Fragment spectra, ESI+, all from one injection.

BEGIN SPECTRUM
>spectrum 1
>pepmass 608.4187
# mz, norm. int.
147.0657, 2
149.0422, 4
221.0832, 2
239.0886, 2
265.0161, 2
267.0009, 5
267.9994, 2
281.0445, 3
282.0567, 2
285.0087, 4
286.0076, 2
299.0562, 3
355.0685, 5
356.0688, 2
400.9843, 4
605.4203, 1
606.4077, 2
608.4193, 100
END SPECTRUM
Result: Likely siloxane background ion. Confidence 0.95. RT = 8.8 min

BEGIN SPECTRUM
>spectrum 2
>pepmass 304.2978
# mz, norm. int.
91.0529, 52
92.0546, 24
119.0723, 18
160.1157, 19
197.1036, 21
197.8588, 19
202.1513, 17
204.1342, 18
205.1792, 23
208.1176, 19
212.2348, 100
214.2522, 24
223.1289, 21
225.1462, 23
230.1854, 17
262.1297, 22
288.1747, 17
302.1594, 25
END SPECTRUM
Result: Peaks explained: 214.2522 C14H32N+, 212.2348 C14H30N+, 91.0529 C7H7+. Tentatively Benzododecinium, CCCCCCCCCCCC[N+](C)(C)Cc1ccccc1 or a related isomer (C21H38N, [M]+). Much of the strong signal is not assigned to this ion. RT = 8.8 min

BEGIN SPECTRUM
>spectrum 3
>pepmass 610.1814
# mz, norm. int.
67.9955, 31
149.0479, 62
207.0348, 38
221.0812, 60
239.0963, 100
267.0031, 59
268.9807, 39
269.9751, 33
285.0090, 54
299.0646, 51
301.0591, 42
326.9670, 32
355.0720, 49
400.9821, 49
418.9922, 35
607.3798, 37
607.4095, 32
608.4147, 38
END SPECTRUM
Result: Likely siloxane background ion. A better scan would help confirm this. Confidence 0.93. RT = 8.9 min

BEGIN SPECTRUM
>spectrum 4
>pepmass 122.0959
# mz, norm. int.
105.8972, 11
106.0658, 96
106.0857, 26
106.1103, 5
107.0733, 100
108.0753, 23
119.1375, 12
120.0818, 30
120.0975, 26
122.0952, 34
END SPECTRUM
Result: Tentatively N,N-Dimethylaniline, CN(C)c1ccccc1 (C8H11N, [M+H]+). Confidence 0.57. RT = 9.0 min.
Ranked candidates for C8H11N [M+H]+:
  N,N-Dimethylaniline, CN(C)c1ccccc1 (57%)
  2,4,6-Trimethylpyridine, Cc1cc(C)nc(C)c1 (5%)
  other (38%)

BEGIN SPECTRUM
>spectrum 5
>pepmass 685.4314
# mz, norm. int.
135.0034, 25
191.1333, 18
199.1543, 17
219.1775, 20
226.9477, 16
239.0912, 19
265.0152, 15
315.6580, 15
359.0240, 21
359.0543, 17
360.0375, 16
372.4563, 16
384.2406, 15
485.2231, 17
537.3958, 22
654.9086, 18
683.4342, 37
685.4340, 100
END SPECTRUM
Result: Best ion formula, uncertain: C42H63NaO4P+. Another ion of the same compound would help confirm this. RT = 9.0 min

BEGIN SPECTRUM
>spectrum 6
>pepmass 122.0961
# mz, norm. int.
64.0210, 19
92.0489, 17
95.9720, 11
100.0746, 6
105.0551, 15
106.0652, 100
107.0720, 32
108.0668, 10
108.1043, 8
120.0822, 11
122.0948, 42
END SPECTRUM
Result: Tentatively N,N-Dimethylaniline, CN(C)c1ccccc1 (C8H11N, [M+H]+). Class: Pyridines and derivatives. A better scan would help confirm this. Confidence 0.55. RT = 9.1 min.
Ranked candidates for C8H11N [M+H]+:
  N,N-Dimethylaniline, CN(C)c1ccccc1 (55%)
  2,4,6-Trimethylpyridine, Cc1cc(C)nc(C)c1 (5%)
  other (40%)

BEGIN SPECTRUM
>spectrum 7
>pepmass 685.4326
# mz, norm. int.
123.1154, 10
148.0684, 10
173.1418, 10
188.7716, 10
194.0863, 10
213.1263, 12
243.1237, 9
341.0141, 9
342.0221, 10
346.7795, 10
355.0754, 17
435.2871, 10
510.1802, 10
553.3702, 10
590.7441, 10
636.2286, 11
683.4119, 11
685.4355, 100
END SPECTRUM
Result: Best ion formula, uncertain: C42H63NaO4P+. Another ion of the same compound would help confirm this. RT = 9.1 min

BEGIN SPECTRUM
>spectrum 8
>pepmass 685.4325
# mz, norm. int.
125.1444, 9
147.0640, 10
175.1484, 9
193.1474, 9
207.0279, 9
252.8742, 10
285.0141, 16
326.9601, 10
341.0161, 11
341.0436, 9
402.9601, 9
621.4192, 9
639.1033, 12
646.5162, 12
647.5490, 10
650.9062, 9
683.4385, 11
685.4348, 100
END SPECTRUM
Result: Best ion formula, uncertain: C42H63NaO4P+. Another ion of the same compound would help confirm this. RT = 9.1 min

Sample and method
Acquired on: maXis
Study design: A library of known pharmacologically active compounds was pooled by plate row and analysed by LC-MS/MS to build reference spectra for a spectral library. Each run holds a pool of compounds from one library stock plate, with no biological comparison.
Preparation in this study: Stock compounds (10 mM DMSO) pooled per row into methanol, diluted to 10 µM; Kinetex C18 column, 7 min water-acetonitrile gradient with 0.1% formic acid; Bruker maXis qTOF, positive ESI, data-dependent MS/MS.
Dose: 10 µM
Run type: standard
Extract: methanol
Dataset: NIH Pharmacologically Active Library
